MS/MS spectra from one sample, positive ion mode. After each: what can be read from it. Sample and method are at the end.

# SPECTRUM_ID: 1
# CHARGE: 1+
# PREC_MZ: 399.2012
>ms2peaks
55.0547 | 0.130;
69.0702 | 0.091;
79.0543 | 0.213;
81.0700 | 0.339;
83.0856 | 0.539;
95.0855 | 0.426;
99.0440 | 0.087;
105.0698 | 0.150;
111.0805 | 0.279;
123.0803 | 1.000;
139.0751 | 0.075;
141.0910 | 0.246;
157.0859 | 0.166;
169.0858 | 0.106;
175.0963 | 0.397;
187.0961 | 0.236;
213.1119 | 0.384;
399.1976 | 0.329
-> Tentative composition C20H31O8+. RT 4.1 min.
Peak assignments: 399.1976 precursor | 213.1119 C11H17O4+ (loss of C9H14O4) | 187.0961 C9H15O4+ | 175.0963 C8H15O4+ | 169.0858 C9H13O3+ | 157.0859 C8H13O3+ | 141.0910 C8H13O2+ | 139.0751 C8H11O2+ | 123.0803 C8H11O+ | 111.0805 C7H11O+ | 105.0698 C8H9+ | 99.0440 C5H7O2+ | 95.0855 C7H11+ | 83.0856 C6H11+ | 81.0700 C6H9+ | 79.0543 C6H7+ | 69.0702 C5H9+ | 55.0547 C4H7+

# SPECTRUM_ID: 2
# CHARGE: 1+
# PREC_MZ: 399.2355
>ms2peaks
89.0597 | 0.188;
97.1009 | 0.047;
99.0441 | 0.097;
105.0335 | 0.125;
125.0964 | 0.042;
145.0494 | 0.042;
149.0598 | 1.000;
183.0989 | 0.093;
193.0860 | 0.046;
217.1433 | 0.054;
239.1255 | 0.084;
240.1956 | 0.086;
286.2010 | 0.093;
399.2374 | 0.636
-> Ion C19H36NaO7+, likely [M+Na]+ of C19H36O7; structure open. A better scan would help confirm this. RT 4.2 min.
Peak assignments: 399.2374 precursor | 239.1255 C11H20NaO4+ (loss of C8H16O3) | 217.1433 C11H21O4+ (loss of C8H15NaO3) | 193.0860 C11H13O3+ | 183.0989 C8H16NaO3+ | 149.0598 C9H9O2+ | 145.0494 C6H9O4+ | 125.0964 C8H13O+ | 105.0335 C7H5O+ | 99.0441 C5H7O2+ | 97.1009 C7H13+ | 89.0597 C4H9O2+

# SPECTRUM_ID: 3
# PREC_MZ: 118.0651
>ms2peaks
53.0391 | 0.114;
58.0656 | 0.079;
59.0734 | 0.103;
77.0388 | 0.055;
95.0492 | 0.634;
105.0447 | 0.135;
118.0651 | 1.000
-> Tentative composition C8H8N+. RT 4.3 min.

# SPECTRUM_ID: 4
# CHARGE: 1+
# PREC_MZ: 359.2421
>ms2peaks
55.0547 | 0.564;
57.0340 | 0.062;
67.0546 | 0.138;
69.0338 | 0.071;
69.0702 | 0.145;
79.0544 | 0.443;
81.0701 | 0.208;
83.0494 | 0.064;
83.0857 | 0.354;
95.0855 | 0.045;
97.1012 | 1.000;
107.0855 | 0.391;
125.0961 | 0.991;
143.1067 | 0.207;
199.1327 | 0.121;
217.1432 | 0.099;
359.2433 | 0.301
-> Tentative composition C19H35O6+. This ion alone may not settle the call. RT 4.2 min.
Peak assignments: 359.2433 precursor | 217.1432 C11H21O4+ (loss of C8H14O2) | 199.1327 C11H19O3+ (loss of C8H16O3) | 143.1067 C8H15O2+ | 125.0961 C8H13O+ | 107.0855 C8H11+ | 97.1012 C7H13+ | 95.0855 C7H11+ | 83.0857 C6H11+ | 83.0494 C5H7O+ | 81.0701 C6H9+ | 79.0544 C6H7+ | 69.0702 C5H9+ | 69.0338 C4H5O+ | 67.0546 C5H7+ | 57.0340 C3H5O+ | 55.0547 C4H7+

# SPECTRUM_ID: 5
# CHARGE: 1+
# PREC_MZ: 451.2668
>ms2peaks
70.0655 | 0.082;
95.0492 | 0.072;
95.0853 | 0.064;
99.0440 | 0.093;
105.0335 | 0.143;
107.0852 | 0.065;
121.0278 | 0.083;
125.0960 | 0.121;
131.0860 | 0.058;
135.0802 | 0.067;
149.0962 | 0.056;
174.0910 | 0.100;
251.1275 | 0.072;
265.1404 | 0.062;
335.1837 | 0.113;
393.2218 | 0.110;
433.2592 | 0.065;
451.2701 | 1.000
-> Fragments with one fitting formula: 149.0962 C10H13O+, 135.0802 C9H11O+, 131.0860 C10H11+, 125.0960 C8H13O+, 107.0852 C8H11+, 99.0440 C5H7O2+, 95.0853 C7H11+, 95.0492 C6H7O+, 70.0655 C4H8N+. Commonly read as 70.0655 (proline immonium), though other structures fit. No formula scored well. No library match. RT 4.1 min.

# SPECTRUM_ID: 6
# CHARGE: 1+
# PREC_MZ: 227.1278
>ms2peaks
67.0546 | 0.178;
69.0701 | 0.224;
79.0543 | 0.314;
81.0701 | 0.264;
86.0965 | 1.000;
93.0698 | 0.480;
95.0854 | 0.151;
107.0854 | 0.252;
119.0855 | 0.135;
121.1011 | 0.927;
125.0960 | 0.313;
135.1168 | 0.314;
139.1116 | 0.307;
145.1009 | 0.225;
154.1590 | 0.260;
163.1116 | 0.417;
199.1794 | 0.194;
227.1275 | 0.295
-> Neutral losses: CH2O2 + H2O to 163.1116, C5H8O4 to 95.0854, C6H10O4 to 81.0701. Fragments with one fitting formula: 163.1116 C11H15O+, 139.1116 C9H15O+, 135.1168 C10H15+, 125.0960 C8H13O+, 121.1011 C9H13+, 119.0855 C9H11+, 107.0854 C8H11+, 95.0854 C7H11+, 93.0698 C7H9+, 86.0965 C5H12N+, 81.0701 C6H9+, 79.0543 C6H7+, 69.0701 C5H9+, 67.0546 C5H7+. Commonly read as 86.0965 (leucine or isoleucine immonium), though other structures fit. No formula scored well. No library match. RT 3.4 min.

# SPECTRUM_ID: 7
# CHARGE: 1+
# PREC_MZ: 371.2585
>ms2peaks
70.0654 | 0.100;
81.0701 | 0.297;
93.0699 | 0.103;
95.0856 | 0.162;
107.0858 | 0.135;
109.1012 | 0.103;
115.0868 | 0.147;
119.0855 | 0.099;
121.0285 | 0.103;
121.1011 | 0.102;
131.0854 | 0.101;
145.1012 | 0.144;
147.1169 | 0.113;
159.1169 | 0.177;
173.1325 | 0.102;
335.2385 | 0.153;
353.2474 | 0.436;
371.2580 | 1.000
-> Neutral losses: H2O to 353.2474, 2 H2O to 335.2385. Fragments with one fitting formula: 173.1325 C13H17+, 159.1169 C12H15+, 147.1169 C11H15+, 145.1012 C11H13+, 131.0854 C10H11+, 121.1011 C9H13+, 119.0855 C9H11+, 115.0868 C5H11N2O+, 109.1012 C8H13+, 107.0858 C8H11+, 95.0856 C7H11+, 93.0699 C7H9+, 81.0701 C6H9+, 70.0654 C4H8N+. Commonly read as 70.0654 (proline immonium), though other structures fit. No formula scored well. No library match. RT 4.3 min.

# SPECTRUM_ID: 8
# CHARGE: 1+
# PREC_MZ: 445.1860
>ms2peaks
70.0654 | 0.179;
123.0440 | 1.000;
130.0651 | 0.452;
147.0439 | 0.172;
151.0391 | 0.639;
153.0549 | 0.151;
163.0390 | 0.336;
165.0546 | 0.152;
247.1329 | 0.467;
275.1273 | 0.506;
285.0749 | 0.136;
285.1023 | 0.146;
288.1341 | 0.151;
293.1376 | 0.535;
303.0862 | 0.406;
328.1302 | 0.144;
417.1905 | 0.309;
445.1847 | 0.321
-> Neutral losses: CO to 417.1905. Fragments with one fitting formula: 153.0549 C8H9O3+, 130.0651 C9H8N+, 123.0440 C7H7O2+, 70.0654 C4H8N+. Commonly read as 130.0651 (indole methylene), 70.0654 (proline immonium), though other structures fit. No formula scored well. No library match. RT 3.7 min.

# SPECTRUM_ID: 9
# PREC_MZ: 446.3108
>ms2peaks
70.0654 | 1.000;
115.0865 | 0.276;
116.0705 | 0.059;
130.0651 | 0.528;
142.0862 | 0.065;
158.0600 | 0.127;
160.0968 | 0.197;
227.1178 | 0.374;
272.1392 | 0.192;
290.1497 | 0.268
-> Tentative composition C23H44NO7+. This ion alone may not settle the call. RT 4.0 min.
Peak assignments: 160.0968 C7H14NO3+ | 158.0600 C10H8NO+

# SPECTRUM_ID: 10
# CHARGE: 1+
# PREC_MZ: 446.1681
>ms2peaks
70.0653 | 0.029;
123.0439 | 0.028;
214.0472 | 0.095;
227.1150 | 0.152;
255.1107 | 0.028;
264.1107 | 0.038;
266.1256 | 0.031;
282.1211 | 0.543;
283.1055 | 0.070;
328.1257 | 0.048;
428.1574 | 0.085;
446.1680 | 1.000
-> Tentative composition C23H25N3NaO5+. RT 3.6 min.
Peak assignments: 446.1680 precursor | 428.1574 C23H23N3NaO4+ (loss of H2O) | 328.1257 C15H19N3NaO4+ (loss of C8H6O) | 283.1055 C14H16N2NaO3+ (loss of C9H9NO2) | 282.1211 C14H17N3NaO2+ (loss of C9H8O3) | 266.1256 C14H17N3NaO+ (loss of C9H8O4) | 264.1107 C14H15N3NaO+ (loss of C9H10O4) | 255.1107 C13H16N2NaO2+ (loss of C10H9NO3) | 227.1150 C12H16N2NaO+ | 214.0472 C10H9NNaO3+ | 123.0439 C7H7O2+ | 70.0653 C4H8N+

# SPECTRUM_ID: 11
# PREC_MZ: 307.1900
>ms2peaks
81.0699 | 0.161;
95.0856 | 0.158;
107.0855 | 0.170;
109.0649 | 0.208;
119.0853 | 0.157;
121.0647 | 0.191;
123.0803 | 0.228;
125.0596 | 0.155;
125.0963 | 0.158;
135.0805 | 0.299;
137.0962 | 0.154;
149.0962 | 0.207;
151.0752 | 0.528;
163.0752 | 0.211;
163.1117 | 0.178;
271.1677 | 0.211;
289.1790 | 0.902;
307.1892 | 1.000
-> A weak lead: FA 18:5;O2, C18H26O4, [M+H]+. RT 4.1 min.
Peak assignments: 307.1892 precursor | 289.1790 C18H25O3+ (loss of H2O) | 163.1117 C11H15O+ (loss of C7H12O3) | 163.0752 C10H11O2+ (loss of C8H16O2) | 151.0752 C9H11O2+ (loss of C9H16O2) | 149.0962 C10H13O+ (loss of C8H14O3) | 137.0962 C9H13O+ (loss of C9H14O3) | 135.0805 C9H11O+ (loss of C9H16O3) | 125.0963 C8H13O+ (loss of C10H14O3) | 125.0596 C7H9O2+ (loss of C11H18O2) | 123.0803 C8H11O+ (loss of C10H16O3) | 121.0647 C8H9O+ (loss of C10H18O3) | 119.0853 C9H11+ (loss of C9H16O4) | 109.0649 C7H9O+ (loss of C11H18O3) | 107.0855 C8H11+ | 95.0856 C7H11+ | 81.0699 C6H9+

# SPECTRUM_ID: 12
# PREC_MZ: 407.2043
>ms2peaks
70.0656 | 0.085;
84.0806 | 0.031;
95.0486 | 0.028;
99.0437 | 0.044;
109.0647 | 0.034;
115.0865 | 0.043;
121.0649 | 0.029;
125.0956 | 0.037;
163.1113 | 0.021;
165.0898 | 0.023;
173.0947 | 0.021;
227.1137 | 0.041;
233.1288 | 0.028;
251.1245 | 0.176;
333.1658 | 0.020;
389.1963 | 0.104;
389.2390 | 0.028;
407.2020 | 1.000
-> Fragments with one fitting formula: 163.1113 C11H15O+, 125.0956 C8H13O+, 121.0649 C8H9O+, 115.0865 C5H11N2O+, 109.0647 C7H9O+, 99.0437 C5H7O2+, 84.0806 C5H10N+, 70.0656 C4H8N+. Commonly read as 84.0806 (lysine or pipecolate immonium), 70.0656 (proline immonium), though other structures fit. No formula scored well. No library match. RT 3.8 min.

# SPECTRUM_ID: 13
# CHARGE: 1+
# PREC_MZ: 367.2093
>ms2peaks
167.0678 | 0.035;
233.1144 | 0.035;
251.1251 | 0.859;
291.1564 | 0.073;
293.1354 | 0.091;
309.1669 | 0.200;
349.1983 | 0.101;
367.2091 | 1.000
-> Ion C18H32NaO6+, likely [M+Na]+ of C18H32O6; structure open. RT 3.5 min.
Peak assignments: 367.2091 precursor | 349.1983 C18H30NaO5+ (loss of H2O) | 309.1669 C15H26NaO5+ (loss of C3H6O) | 293.1354 C14H22NaO5+ (loss of C4H10O) | 291.1564 C15H24NaO4+ (loss of C3H8O2) | 251.1251 C12H20NaO4+ (loss of C6H12O2) | 233.1144 C12H18NaO3+ (loss of C6H14O3) | 167.0678 C7H12NaO3+

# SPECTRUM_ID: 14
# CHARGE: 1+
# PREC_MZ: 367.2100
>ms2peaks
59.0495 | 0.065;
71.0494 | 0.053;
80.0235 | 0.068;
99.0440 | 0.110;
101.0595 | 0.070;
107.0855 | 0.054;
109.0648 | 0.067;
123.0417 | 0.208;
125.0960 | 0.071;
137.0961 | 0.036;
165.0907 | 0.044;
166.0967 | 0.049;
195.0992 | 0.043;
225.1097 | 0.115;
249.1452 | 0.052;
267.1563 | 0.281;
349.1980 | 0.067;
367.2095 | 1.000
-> Tentative composition C20H31O6+. This ion alone may not settle the call. RT 3.9 min.

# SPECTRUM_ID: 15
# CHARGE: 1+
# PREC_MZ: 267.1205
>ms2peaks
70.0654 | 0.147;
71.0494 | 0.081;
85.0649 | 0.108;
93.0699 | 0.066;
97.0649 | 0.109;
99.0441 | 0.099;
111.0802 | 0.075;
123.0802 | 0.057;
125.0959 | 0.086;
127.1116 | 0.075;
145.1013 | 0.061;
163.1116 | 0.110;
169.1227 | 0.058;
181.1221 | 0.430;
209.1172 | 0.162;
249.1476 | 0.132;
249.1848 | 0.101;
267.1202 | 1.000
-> Fragments with one fitting formula: 169.1227 C10H17O2+, 127.1116 C8H15O+, 125.0959 C8H13O+, 123.0802 C8H11O+, 111.0802 C7H11O+, 99.0441 C5H7O2+, 97.0649 C6H9O+, 93.0699 C7H9+, 85.0649 C5H9O+, 71.0494 C4H7O+, 70.0654 C4H8N+. Commonly read as 70.0654 (proline immonium), though other structures fit. No formula scored well. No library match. RT 3.4 min.

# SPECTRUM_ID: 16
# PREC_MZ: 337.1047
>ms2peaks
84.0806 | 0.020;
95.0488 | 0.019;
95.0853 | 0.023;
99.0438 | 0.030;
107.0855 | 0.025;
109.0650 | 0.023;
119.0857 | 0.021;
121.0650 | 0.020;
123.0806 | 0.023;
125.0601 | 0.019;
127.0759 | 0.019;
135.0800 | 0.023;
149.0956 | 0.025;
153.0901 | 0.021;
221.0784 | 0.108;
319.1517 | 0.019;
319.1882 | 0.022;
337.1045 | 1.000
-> Fragments with one fitting formula: 149.0956 C10H13O+, 135.0800 C9H11O+, 125.0601 C7H9O2+, 123.0806 C8H11O+, 121.0650 C8H9O+, 119.0857 C9H11+, 109.0650 C7H9O+, 107.0855 C8H11+, 99.0438 C5H7O2+, 95.0853 C7H11+, 95.0488 C6H7O+, 84.0806 C5H10N+. Commonly read as 84.0806 (lysine or pipecolate immonium), though other structures fit. No formula scored well. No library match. RT 3.6 min.

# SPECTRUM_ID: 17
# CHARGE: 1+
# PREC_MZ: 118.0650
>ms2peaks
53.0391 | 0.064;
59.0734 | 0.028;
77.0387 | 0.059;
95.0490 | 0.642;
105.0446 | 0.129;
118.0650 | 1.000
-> Tentative composition C8H8N+. RT 3.4 min.

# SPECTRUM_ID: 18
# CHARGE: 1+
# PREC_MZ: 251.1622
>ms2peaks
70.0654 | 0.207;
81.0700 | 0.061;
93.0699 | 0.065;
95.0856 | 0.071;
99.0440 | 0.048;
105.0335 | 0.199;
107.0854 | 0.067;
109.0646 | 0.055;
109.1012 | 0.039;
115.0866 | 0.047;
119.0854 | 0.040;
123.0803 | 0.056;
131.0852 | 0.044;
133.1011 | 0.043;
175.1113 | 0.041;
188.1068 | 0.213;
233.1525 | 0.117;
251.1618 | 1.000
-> Neutral losses: H2O to 233.1525. Fragments with one fitting formula: 133.1011 C10H13+, 131.0852 C10H11+, 123.0803 C8H11O+, 119.0854 C9H11+, 115.0866 C5H11N2O+, 109.1012 C8H13+, 109.0646 C7H9O+, 107.0854 C8H11+, 99.0440 C5H7O2+, 95.0856 C7H11+, 93.0699 C7H9+, 81.0700 C6H9+, 70.0654 C4H8N+. Commonly read as 70.0654 (proline immonium), though other structures fit. No formula scored well. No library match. RT 4.1 min.

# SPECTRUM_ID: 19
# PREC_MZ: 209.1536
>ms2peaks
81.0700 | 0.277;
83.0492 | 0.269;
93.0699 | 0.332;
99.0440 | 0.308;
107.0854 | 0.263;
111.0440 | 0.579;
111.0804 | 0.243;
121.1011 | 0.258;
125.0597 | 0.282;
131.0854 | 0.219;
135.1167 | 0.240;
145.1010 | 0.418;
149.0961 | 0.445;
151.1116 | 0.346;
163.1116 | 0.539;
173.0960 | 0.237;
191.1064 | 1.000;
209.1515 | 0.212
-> The ion is C13H21O2+. RT 3.5 min.
Peak assignments: 209.1515 precursor | 163.1116 C11H15O+ (loss of C2H6O) | 151.1116 C10H15O+ (loss of C3H6O) | 149.0961 C10H13O+ (loss of C3H8O) | 145.1010 C11H13+ (loss of C2H8O2) | 135.1167 C10H15+ (loss of C3H6O2) | 131.0854 C10H11+ (loss of C3H10O2) | 125.0597 C7H9O2+ (loss of C6H12) | 121.1011 C9H13+ (loss of C4H8O2) | 111.0804 C7H11O+ (loss of C6H10O) | 111.0440 C6H7O2+ (loss of C7H14) | 107.0854 C8H11+ (loss of C5H10O2) | 99.0440 C5H7O2+ (loss of C8H14) | 93.0699 C7H9+ (loss of C6H12O2) | 83.0492 C5H7O+ (loss of C8H14O) | 81.0700 C6H9+ (loss of C7H12O2)

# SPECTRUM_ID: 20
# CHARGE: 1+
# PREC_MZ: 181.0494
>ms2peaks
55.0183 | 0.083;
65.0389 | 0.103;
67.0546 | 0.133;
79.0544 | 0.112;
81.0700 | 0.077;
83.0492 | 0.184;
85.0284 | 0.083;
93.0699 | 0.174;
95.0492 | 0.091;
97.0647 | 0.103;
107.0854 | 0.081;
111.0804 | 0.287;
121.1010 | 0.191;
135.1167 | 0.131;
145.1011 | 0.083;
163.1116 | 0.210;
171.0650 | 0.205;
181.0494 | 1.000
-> The ion is C9H9O4+. RT 3.5 min.
Peak assignments: 181.0494 precursor | 97.0647 C6H9O+ (loss of C3O3) | 95.0492 C6H7O+ (loss of C3H2O3) | 93.0699 C7H9+ (loss of C2O4) | 85.0284 C4H5O2+ (loss of C5H4O2) | 83.0492 C5H7O+ (loss of C4H2O3) | 81.0700 C6H9+ (loss of C3O4) | 79.0544 C6H7+ (loss of C3H2O4) | 67.0546 C5H7+ (loss of C4H2O4) | 65.0389 C5H5+ (loss of C4H4O4) | 55.0183 C3H3O+ (loss of C6H6O3)

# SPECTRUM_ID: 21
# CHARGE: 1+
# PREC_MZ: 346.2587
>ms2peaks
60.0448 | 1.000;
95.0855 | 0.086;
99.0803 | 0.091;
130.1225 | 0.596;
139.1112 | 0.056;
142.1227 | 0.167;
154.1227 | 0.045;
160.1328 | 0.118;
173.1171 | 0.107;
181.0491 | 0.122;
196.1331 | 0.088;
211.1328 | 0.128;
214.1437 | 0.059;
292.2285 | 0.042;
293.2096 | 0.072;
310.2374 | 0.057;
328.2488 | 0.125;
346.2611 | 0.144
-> Ion C18H36NO5+, likely [M+H]+ of C18H35NO5; structure open. A better scan would help confirm this. RT 3.7 min.
Peak assignments: 346.2611 precursor | 328.2488 C18H34NO4+ (loss of H2O) | 310.2374 C18H32NO3+ (loss of 2 H2O) | 214.1437 C11H20NO3+ (loss of C7H16O2) | 173.1171 C9H17O3+ (loss of C9H19NO2) | 160.1328 C8H18NO2+ (loss of C10H18O3) | 154.1227 C9H16NO+ (loss of C9H20O4) | 142.1227 C8H16NO+ | 139.1112 C9H15O+ | 130.1225 C7H16NO+ | 99.0803 C6H11O+ | 95.0855 C7H11+ | 60.0448 C2H6NO+

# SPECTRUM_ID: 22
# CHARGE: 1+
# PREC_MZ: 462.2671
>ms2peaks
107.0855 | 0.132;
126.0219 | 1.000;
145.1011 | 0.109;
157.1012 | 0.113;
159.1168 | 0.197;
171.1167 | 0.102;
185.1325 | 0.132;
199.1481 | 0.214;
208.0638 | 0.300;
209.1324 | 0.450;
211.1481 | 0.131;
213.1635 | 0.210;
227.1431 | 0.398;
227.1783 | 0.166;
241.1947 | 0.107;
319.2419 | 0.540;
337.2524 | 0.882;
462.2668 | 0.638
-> Tentative composition C26H40NO4S+. RT 4.1 min.
Peak assignments: 462.2668 precursor | 337.2524 C24H33O+ (loss of C2H7NO3S) | 319.2419 C24H31+ (loss of C2H9NO4S) | 241.1947 C18H25+ | 227.1431 C16H19O+ | 213.1635 C16H21+ | 211.1481 C16H19+ | 209.1324 C16H17+ | 208.0638 C7H14NO4S+ | 199.1481 C15H19+ | 185.1325 C14H17+ | 171.1167 C13H15+ | 159.1168 C12H15+ | 157.1012 C12H13+ | 145.1011 C11H13+ | 126.0219 C2H8NO3S+ | 107.0855 C8H11+

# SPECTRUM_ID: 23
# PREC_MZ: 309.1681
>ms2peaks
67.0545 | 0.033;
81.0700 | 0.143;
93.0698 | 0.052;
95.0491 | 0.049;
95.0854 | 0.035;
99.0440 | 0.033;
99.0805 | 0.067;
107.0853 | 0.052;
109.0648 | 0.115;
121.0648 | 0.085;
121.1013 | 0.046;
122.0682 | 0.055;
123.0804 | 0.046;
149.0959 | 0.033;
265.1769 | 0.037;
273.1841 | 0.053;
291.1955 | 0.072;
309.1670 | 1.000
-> Tentative composition C15H26NaO5+. A better scan would help confirm this. RT 3.7 min.
Peak assignments: 309.1670 precursor | 265.1769 C14H26NaO3+ (loss of CO2) | 149.0959 C10H13O+ (loss of C5H13NaO4) | 123.0804 C8H11O+ (loss of C7H15NaO4) | 121.1013 C9H13+ (loss of C6H13NaO5) | 121.0648 C8H9O+ (loss of C7H17NaO4) | 109.0648 C7H9O+ | 107.0853 C8H11+ | 99.0805 C6H11O+ | 99.0440 C5H7O2+ | 95.0854 C7H11+ | 95.0491 C6H7O+ | 93.0698 C7H9+ | 81.0700 C6H9+ | 67.0545 C5H7+

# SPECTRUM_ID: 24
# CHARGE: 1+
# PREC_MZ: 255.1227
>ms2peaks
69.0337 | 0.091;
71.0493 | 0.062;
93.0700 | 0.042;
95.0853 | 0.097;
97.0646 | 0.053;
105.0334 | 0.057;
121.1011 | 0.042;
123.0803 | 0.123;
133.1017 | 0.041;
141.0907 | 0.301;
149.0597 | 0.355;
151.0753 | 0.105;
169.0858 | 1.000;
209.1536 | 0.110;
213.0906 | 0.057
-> Ion C13H19O5+, likely [M+H]+ of C13H18O5; structure open. RT 3.6 min.
Peak assignments: 169.0858 C9H13O3+ (loss of C4H6O2) | 151.0753 C9H11O2+ (loss of C4H8O3) | 149.0597 C9H9O2+ (loss of C4H10O3) | 141.0907 C8H13O2+ (loss of C5H6O3) | 133.1017 C10H13+ (loss of C3H6O5) | 123.0803 C8H11O+ (loss of C5H8O4) | 121.1011 C9H13+ (loss of C4H6O5) | 105.0334 C7H5O+ (loss of C6H14O4) | 97.0646 C6H9O+ (loss of C7H10O4) | 95.0853 C7H11+ (loss of C6H8O5) | 93.0700 C7H9+ (loss of C6H10O5) | 71.0493 C4H7O+ (loss of C9H12O4) | 69.0337 C4H5O+ (loss of C9H14O4)

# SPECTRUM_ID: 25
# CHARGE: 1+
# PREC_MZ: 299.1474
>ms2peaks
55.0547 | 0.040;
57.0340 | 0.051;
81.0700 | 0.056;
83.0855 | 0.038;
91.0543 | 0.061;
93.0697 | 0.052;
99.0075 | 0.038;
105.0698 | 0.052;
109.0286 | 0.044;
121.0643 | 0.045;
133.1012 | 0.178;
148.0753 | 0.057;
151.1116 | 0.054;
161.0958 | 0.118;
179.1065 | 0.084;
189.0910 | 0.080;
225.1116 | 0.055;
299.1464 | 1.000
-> Fragments with one fitting formula: 151.1116 C10H15O+, 148.0753 C9H10NO+, 133.1012 C10H13+, 121.0643 C8H9O+, 109.0286 C6H5O2+, 105.0698 C8H9+, 99.0075 C4H3O3+, 93.0697 C7H9+, 91.0543 C7H7+, 83.0855 C6H11+, 81.0700 C6H9+, 57.0340 C3H5O+, 55.0547 C4H7+. Commonly read as 91.0543 (benzyl or tropylium), though other structures fit. No formula scored well. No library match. RT 3.5 min.

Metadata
Source given for the study: environmental samples
MS platform: Q Exactive
Study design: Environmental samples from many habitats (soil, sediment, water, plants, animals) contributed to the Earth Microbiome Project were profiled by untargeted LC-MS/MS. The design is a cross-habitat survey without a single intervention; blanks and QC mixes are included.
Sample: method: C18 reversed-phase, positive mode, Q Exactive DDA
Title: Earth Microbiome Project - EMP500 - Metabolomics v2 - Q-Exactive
